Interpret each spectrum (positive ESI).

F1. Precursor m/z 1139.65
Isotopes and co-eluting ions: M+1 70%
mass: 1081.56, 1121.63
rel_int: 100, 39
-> Best ion formula, uncertain: C60H92KN8O11+. Another ion of the same compound would help confirm this. Eluted at 49.1 min. Energy setting: 35.

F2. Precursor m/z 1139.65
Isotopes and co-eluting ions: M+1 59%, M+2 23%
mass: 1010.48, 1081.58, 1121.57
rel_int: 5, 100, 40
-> Likely Aureobasidin A, CCC(C)C1NC(=O)C2CCCN2C(=O)C(Cc2ccccc2)N(C)C(=O)C(Cc2ccccc2)NC(=O)C(C(C)C)N(C)C(=O)C(C(C)CC)OC(=O)C(C(C)(C)O)N(C)C(=O)C(CC(C)C)NC(=O)C(C(C)C)N(C)C1=O or a close isomer (C60H92N8O11, [M+K]+). Another ion of the same compound would help confirm this. Eluted at 49.3 min. Energy setting: 35.

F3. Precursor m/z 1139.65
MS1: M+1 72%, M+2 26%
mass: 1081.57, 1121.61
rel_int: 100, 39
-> Likely Aureobasidin A, CCC(C)C1NC(=O)C2CCCN2C(=O)C(Cc2ccccc2)N(C)C(=O)C(Cc2ccccc2)NC(=O)C(C(C)C)N(C)C(=O)C(C(C)CC)OC(=O)C(C(C)(C)O)N(C)C(=O)C(CC(C)C)NC(=O)C(C(C)C)N(C)C1=O or a close isomer (C60H92N8O11, [M+K]+). Another ion of the same compound would help confirm this. Eluted at 49.4 min. Energy setting: 35.

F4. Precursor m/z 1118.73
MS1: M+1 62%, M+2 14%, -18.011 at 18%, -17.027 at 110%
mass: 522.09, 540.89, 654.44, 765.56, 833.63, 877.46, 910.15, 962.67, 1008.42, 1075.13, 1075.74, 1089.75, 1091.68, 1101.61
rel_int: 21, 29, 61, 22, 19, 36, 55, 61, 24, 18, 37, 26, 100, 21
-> Best ion formula, uncertain: C60H96N9O11+. Another ion of the same compound would help confirm this. Eluted at 49.3 min. Energy setting: 35.

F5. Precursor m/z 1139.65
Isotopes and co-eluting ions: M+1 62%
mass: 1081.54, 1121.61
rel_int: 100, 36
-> Best ion formula, uncertain: C60H92KN8O11+. Another ion of the same compound would help confirm this. Eluted at 49.4 min. Energy setting: 35.

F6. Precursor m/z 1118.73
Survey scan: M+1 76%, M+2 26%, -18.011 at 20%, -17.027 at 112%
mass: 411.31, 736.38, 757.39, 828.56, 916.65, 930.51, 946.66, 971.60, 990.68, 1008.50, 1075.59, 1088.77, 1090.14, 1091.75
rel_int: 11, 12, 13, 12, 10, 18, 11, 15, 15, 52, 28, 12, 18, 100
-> Best ion formula, uncertain: C60H96N9O11+. Another ion of the same compound would help confirm this. Eluted at 49.4 min. Energy setting: 35.

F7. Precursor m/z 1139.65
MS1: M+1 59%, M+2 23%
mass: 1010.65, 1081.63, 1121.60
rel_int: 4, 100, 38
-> Likely Aureobasidin A, CCC(C)C1NC(=O)C2CCCN2C(=O)C(Cc2ccccc2)N(C)C(=O)C(Cc2ccccc2)NC(=O)C(C(C)C)N(C)C(=O)C(C(C)CC)OC(=O)C(C(C)(C)O)N(C)C(=O)C(CC(C)C)NC(=O)C(C(C)C)N(C)C1=O or a close isomer (C60H92N8O11, [M+K]+). Another ion of the same compound would help confirm this. Eluted at 49.2 min. Energy setting: 35.

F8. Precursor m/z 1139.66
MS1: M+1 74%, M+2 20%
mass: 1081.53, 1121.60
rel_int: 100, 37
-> Best ion formula, uncertain: C60H92KN8O11+. Another ion of the same compound would help confirm this. Eluted at 49.3 min. Energy setting: 35.

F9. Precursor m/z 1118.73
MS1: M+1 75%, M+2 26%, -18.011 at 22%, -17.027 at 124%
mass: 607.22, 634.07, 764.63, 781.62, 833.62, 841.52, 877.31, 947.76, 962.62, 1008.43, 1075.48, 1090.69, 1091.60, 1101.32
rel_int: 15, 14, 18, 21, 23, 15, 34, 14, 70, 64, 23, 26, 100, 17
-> Best ion formula, uncertain: C60H96N9O11+. Another ion of the same compound would help confirm this. Eluted at 49.3 min. Energy setting: 35.

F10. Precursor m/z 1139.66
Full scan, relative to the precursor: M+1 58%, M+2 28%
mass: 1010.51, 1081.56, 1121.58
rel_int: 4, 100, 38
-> Best ion formula, uncertain: C60H92KN8O11+. Another ion of the same compound would help confirm this. Eluted at 49.2 min. Energy setting: 35.

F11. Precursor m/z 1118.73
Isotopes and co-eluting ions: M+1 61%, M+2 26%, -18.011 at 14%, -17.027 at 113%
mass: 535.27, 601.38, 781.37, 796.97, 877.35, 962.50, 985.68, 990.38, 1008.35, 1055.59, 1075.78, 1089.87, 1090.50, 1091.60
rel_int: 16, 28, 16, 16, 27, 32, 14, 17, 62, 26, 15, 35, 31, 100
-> Best ion formula, uncertain: C60H96N9O11+. Another ion of the same compound would help confirm this. Eluted at 49.4 min. Energy setting: 35.

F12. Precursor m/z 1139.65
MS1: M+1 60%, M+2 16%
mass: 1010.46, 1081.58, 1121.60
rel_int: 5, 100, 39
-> Likely Aureobasidin A, CCC(C)C1NC(=O)C2CCCN2C(=O)C(Cc2ccccc2)N(C)C(=O)C(Cc2ccccc2)NC(=O)C(C(C)C)N(C)C(=O)C(C(C)CC)OC(=O)C(C(C)(C)O)N(C)C(=O)C(CC(C)C)NC(=O)C(C(C)C)N(C)C1=O or a close isomer (C60H92N8O11, [M+K]+). Another ion of the same compound would help confirm this. Eluted at 49.3 min. Energy setting: 35.

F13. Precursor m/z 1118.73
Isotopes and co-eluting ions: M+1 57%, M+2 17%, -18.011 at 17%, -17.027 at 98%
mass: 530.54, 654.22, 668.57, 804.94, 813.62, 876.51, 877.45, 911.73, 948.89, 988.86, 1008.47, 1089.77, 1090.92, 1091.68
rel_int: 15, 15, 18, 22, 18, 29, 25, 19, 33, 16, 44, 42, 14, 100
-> Best ion formula, uncertain: C60H96N9O11+. Another ion of the same compound would help confirm this. Eluted at 49.2 min. Energy setting: 35.

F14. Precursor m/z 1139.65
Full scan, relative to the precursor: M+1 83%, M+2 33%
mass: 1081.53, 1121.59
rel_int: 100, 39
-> Best ion formula, uncertain: C60H92KN8O11+. Another ion of the same compound would help confirm this. Eluted at 49.1 min. Energy setting: 35.

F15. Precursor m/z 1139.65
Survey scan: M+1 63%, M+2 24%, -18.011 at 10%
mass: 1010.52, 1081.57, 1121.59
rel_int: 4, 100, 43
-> Likely Aureobasidin A, CCC(C)C1NC(=O)C2CCCN2C(=O)C(Cc2ccccc2)N(C)C(=O)C(Cc2ccccc2)NC(=O)C(C(C)C)N(C)C(=O)C(C(C)CC)OC(=O)C(C(C)(C)O)N(C)C(=O)C(CC(C)C)NC(=O)C(C(C)C)N(C)C1=O or a close isomer (C60H92N8O11, [M+K]+). Another ion of the same compound would help confirm this. Eluted at 49.2 min. Energy setting: 35.

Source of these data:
Study organism: Brassica oleracea var. capitata
MS platform: LTQ-FT (Thermo Fisher Scientific)
Run details: cultivar: Teruyoshi; tissue: leaf; organism: Brassica oleracea var. capitata
Data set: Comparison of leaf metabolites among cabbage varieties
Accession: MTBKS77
